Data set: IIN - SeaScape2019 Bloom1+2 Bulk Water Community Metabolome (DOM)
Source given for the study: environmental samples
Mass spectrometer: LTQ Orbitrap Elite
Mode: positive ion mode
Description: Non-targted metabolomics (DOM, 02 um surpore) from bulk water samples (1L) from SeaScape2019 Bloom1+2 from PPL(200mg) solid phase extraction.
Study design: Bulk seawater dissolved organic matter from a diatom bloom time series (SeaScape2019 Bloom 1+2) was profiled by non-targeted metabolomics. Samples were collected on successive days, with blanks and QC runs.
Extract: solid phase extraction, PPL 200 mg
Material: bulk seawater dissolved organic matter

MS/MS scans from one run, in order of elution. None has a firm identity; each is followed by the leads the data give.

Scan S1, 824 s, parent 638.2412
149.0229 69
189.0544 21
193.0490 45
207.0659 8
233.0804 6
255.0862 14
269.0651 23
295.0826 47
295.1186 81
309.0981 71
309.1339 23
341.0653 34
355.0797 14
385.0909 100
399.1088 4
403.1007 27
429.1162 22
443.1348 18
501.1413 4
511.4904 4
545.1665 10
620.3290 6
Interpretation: Fragment formulas: 403.1007 C20H19O9+, 385.0909 C20H17O8+, 341.0653 C18H13O7+, 269.0651 C12H13O7+, 193.0490 C10H9O4+, 149.0229 C8H5O3+. Ion formula probably C30H40NO14+.

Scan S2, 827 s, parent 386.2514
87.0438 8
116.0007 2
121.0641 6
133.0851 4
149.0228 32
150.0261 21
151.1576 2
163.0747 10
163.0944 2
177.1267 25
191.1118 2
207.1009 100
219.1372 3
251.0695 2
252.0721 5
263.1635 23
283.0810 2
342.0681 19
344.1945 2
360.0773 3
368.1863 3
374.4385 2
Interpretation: Assigned ions: 207.1009 C12H15O3+, 149.0228 C8H5O3+. Tentatively Cc1cc(CCC(=O)OCCOCCOCCO)cc(C(C)(C)C)c1O (C20H32O6, [M+NH4]+). Class: Benzene and substituted derivatives.
Candidates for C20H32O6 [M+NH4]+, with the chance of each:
  Cc1cc(CCC(=O)OCCOCCOCCO)cc(C(C)(C)C)c1O: 0.59
  other: 0.41

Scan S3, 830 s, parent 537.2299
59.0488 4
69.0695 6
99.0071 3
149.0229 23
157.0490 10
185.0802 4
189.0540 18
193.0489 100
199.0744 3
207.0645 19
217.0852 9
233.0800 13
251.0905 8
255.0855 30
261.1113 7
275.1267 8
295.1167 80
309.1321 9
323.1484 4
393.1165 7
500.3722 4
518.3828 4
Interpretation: Fragment formulas: 295.1167 C15H19O6+, 193.0489 C10H9O4+. Ion formula probably C27H37O11+.

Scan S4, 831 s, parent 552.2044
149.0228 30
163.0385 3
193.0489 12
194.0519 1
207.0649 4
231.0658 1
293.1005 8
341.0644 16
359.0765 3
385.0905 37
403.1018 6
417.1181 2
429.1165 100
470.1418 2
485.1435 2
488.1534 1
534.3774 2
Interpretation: Main product ions: 293.1005 C15H17O6+, 193.0489 C10H9O4+, 149.0228 C8H5O3+. Likely formula C26H30O12 ([M+NH4]+, ion C26H34NO12+). Some main peaks are unassigned, so the spectrum may be mixed.

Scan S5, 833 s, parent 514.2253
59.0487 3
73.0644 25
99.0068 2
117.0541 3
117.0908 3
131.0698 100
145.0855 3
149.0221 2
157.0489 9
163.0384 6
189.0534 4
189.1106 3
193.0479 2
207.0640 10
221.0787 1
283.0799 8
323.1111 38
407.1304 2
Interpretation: Fragments: 323.1111 C16H19O7+, 207.0640 C11H11O4+, 131.0698 C6H11O3+, 73.0644 C4H9O+. Ion formula probably C24H36NO11+.

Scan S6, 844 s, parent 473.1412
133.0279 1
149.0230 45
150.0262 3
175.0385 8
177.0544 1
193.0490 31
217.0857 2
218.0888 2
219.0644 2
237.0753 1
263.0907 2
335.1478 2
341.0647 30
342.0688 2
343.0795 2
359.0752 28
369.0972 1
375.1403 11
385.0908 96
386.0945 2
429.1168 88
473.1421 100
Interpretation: Fragments: 429.1168 C22H21O9+, 385.0908 C20H17O8+, 149.0230 C8H5O3+. [M+H]+ of C24H24O10; a weak lead is O=C1OCCOCCOC(=O)c2cccc(c2)C(=O)OCCOCCOC(=O)c2cccc1c2 or something close to it. Class: Carboxylic acids and derivatives.
Candidates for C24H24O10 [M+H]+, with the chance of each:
  O=C1OCCOCCOC(=O)c2ccc(cc2)C(=O)OCCOCCOC(=O)c2ccc1cc2: 0.30
  O=C1OCCOCCOC(=O)c2cccc(c2)C(=O)OCCOCCOC(=O)c2cccc1c2: 0.10
  O=C1OCCOCCOC(=O)c2ccccc2C(=O)OCCOCCOC(=O)c2ccccc21: 0.05
  other: 0.55

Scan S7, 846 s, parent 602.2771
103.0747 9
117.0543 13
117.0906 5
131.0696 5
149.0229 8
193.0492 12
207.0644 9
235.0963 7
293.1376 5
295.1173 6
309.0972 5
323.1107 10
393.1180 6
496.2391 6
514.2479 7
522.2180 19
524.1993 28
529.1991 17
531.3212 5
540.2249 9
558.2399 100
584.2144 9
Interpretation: The ion is C28H44NO13+. Another ion of the same compound would help confirm this. Some main peaks are unassigned, so the spectrum may be mixed.

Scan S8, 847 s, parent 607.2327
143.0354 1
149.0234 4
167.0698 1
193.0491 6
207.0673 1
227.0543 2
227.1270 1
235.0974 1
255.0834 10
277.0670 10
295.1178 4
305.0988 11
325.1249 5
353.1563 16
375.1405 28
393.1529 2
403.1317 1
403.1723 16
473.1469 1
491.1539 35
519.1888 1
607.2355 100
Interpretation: Fragments: 375.1405 C18H24NaO7+, 353.1563 C16H26NaO7+. Likely formula C28H40O13 ([M+Na]+, ion C28H40NaO13+).

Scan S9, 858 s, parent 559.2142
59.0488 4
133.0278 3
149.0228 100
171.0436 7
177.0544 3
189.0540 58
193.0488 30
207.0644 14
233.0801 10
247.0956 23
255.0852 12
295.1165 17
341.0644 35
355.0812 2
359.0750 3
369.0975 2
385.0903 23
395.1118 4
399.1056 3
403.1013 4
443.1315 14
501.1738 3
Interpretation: Assigned ions: 341.0644 C18H13O7+, 193.0488 C10H9O4+, 189.0540 C11H9O3+, 149.0228 C8H5O3+. Ion formula probably C29H35O11+.

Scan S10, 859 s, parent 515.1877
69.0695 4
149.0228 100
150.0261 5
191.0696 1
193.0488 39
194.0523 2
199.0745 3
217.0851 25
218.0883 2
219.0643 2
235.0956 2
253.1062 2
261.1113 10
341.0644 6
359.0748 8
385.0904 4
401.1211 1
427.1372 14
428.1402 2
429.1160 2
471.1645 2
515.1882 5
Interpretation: Assigned ions: 193.0488 C10H9O4+, 149.0228 C8H5O3+. Ion formula probably C27H31O10+.

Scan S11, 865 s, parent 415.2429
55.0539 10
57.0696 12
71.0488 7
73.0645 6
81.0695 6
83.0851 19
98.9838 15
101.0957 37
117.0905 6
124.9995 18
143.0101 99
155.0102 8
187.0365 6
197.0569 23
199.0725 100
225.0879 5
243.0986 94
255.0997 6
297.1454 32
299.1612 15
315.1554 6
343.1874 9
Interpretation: Fragments: 243.0986 C8H20O6P+, 199.0725 C6H16O5P+, 143.0101 C2H8O5P+. Likely formula C18H39O8P ([M+H]+, ion C18H40O8P+). Class: Organic phosphoric acids and derivatives.
Candidates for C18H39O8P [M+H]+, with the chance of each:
  bis(2-butoxyethyl) 2-(3-hydroxybutoxy)ethyl phosphate, CCCCOCCOP(=O)(OCCOCCCC)OCCOCCC(C)O: 0.30
  bis(2-butoxyethyl) 2-(2-hydroxybutoxy)ethyl phosphate, CCCCOCCOP(=O)(OCCOCCCC)OCCOCC(O)CC (in silico): 0.06
  bis(2-butoxyethyl) 2-(4-hydroxybutoxy)ethyl phosphate, CCCCOCCOP(=O)(OCCOCCCC)OCCOCCCCO: 0.05
  bis(2-butoxyethyl) 2-(1-hydroxybutoxy)ethyl phosphate, CCCCOCCOP(=O)(OCCOCCCC)OCCOC(O)CCC: 0.05
  other: 0.54

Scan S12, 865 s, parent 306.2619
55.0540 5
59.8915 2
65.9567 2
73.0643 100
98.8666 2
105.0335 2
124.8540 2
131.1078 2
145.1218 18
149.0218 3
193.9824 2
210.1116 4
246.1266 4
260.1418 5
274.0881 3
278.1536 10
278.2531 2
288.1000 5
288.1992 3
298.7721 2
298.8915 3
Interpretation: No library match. Candidate ion formulas, none certain: C16H36NO4+ 0.25. Small ions: 145.1218 C8H17O2+, 73.0643 C4H9O+.

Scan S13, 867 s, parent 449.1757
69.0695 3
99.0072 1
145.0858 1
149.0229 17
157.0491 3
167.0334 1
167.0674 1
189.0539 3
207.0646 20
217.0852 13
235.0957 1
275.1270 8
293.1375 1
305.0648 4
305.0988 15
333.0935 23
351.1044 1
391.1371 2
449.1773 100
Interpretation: Likely formula C21H30O9 ([M+Na]+, ion C21H30NaO9+). Class: Benzene and substituted derivatives. Another ion of the same compound would help confirm this.

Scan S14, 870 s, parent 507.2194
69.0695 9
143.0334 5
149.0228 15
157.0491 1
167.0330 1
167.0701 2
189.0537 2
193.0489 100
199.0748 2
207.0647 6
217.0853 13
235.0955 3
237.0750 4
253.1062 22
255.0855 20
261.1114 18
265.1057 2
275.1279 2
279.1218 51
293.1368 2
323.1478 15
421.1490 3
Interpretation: Fragment formulas: 323.1478 C17H23O6+, 279.1218 C15H19O5+, 261.1114 C15H17O4+, 255.0855 C12H15O6+, 253.1062 C13H17O5+, 193.0489 C10H9O4+. Ion formula probably C26H35O10+.

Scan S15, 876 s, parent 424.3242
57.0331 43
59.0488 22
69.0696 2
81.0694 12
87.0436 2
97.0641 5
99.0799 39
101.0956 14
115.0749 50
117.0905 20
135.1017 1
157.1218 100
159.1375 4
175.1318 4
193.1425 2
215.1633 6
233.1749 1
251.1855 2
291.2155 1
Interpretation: Main product ions: 157.1218 C9H17O2+, 115.0749 C6H11O2+. Tentatively C=CCOCC(C)OCC(C)OCC(C)OCC(C)OCC(C)OCC(C)O (C21H42O7, [M+NH4]+). Class: Organooxygen compounds.
Candidates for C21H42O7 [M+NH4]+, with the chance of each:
  C=CCOCC(C)OCC(C)OCC(C)OCC(C)OCC(C)OCC(C)O: 0.62
  C=CCOC(C)COC(C)COC(C)COC(C)COC(C)COC(C)CO (in silico): 0.03
  other: 0.35
